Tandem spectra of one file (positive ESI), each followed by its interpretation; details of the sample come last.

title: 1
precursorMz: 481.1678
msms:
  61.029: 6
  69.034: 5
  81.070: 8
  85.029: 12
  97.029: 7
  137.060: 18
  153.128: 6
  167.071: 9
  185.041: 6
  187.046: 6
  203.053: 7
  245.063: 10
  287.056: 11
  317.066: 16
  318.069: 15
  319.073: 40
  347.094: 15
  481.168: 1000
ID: Small ions: 167.071 C9H11O3+, 153.128 C10H17O+, 97.029 C5H5O2+, 85.029 C4H5O2+, 81.070 C6H9+, 61.029 C2H5O2+. CE 27.5.

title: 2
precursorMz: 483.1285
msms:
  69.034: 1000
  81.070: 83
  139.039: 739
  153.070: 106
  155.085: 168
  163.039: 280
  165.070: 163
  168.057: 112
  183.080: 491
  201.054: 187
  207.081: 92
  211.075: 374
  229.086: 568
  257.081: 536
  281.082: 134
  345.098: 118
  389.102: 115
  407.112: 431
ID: Small ions: 155.085 C12H11+, 139.039 C7H7O3+, 81.070 C6H9+. CE 27.5.

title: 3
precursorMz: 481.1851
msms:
  61.029: 61  # C2H5O2+
  85.029: 91  # C4H5O2+
  122.037: 77
  137.060: 932  # C8H9O2+
  153.018: 105  # C7H5O4+
  245.044: 55  # C13H9O5+
  265.086: 93  # C17H13O3+
  285.112: 67  # C17H17O4+
  297.112: 125  # C18H17O4+
  315.122: 152  # C18H19O5+
  319.045: 1000  # C15H11O8+
  320.047: 59
  321.076: 99  # C19H13O5+
  333.075: 55  # C20H13O5+
  349.070: 87  # C20H13O6+
  375.087: 53
  403.082: 55
  463.102: 72
ID: Ion C27H29O8+, likely [M+H]+ of C27H28O8; structure open. CE 27.5.

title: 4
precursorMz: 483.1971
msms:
  69.034: 50  # C4H5O+
  85.029: 93  # C4H5O2+
  97.029: 44  # C5H5O2+
  110.097: 53  # C7H12N+
  138.055: 47  # C7H8NO2+
  138.091: 214  # C8H12NO+
  156.066: 184  # C7H10NO3+
  166.086: 345  # C9H12NO2+
  206.084: 80
  239.118: 117  # C15H15N2O+
  258.112: 45  # C15H16NO3+
  262.107: 74  # C14H16NO4+
  267.113: 306
  276.123: 88  # C15H18NO4+
  285.123: 228  # C16H17N2O3+
  303.134: 208  # C16H19N2O4+
  304.118: 84  # C16H18NO5+
  321.144: 1000  # C16H21N2O5+
ID: Ion C22H31N2O10+, likely [M+H]+ of C22H30N2O10; structure open. CE 27.5.

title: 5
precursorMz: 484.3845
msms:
  57.071: 295  # C4H9+
  71.086: 282  # C5H11+
  73.066: 80  # C4H9O+
  83.086: 46  # C6H11+
  85.102: 268  # C6H13+
  89.060: 1000  # C4H9O2+
  107.071: 58  # C4H11O3+
  117.091: 64  # C6H13O2+
  130.087: 49
  133.086: 477  # C6H13O3+
  141.164: 44  # C10H21+
  177.112: 217  # C8H17O4+
  185.190: 63  # C12H25O+
  229.216: 126  # C14H29O2+
  273.243: 89
  312.262: 54
  327.201: 111  # C14H31O8+
  467.359: 248  # C24H51O8+ loss of NH3
ID: [M+NH4]+ of C24H50O8; a weak lead is CCCCCCCCCCOCCOCCOCCOCCOCCOCCOCCO or something close to it. Likely class: Organooxygen compounds. CE 27.5.
Structure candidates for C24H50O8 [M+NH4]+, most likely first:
CCCCCCCCCCOCCOCCOCCOCCOCCOCCOCCO, p=0.67
other, p=0.33

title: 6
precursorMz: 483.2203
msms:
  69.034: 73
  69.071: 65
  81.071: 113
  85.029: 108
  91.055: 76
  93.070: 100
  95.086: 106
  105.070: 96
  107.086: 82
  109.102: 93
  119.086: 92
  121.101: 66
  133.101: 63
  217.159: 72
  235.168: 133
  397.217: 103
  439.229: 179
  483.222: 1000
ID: Small ions: 133.101 C10H13+, 121.101 C9H13+, 119.086 C9H11+, 109.102 C8H13+, 107.086 C8H11+, 105.070 C8H9+, 95.086 C7H11+, 93.070 C7H9+, 91.055 C7H7+, 85.029 C4H5O2+, 69.071 C5H9+. CE 27.5.

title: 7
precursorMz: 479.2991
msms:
  57.034: 369  # C3H5O+
  67.055: 795  # C5H7+
  69.034: 631  # C4H5O+
  69.071: 329  # C5H9+
  79.055: 635  # C6H7+
  81.034: 523  # C5H5O+
  81.071: 754  # C6H9+
  91.055: 582  # C7H7+
  93.070: 698  # C7H9+
  95.086: 595  # C7H11+
  105.070: 579  # C8H9+
  107.086: 443  # C8H11+
  117.070: 333  # C9H9+
  119.086: 434  # C9H11+
  127.039: 317  # C6H7O3+
  307.282: 1000
  461.289: 738  # C27H41O6+ loss of H2O
  479.301: 984  # precursor
ID: Ion formula C27H43O7+; adduct and structure open. CE 27.5.

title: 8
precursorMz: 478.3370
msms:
  56.050: 59  # C3H6N+
  60.045: 946  # C2H6NO+
  67.055: 104  # C5H7+
  69.034: 85  # C4H5O+
  69.071: 58  # C5H9+
  72.045: 53  # C3H6NO+
  74.061: 65  # C3H8NO+
  79.055: 55  # C6H7+
  81.071: 108  # C6H9+
  85.029: 149  # C4H5O2+
  95.086: 99  # C7H11+
  97.029: 81  # C5H5O2+
  102.055: 69  # C4H8NO2+
  224.113: 55  # C8H18NO6+
  280.263: 105  # C18H34NO+
  298.274: 116  # C18H36NO2+
  316.284: 1000  # C18H38NO3+
  478.337: 668  # precursor
ID: Ion C24H48NO8+, likely [M+H]+ of C24H47NO8; structure open. CE 27.5.

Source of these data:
Species named by the depositors: Lespedeza thunbergii subsp. Formosa
Acquired on: Q Exactive
Data set: Reference metabolome of Lespedeza thunbergii subsp. Formosa, several tissues, redundant spectra removed
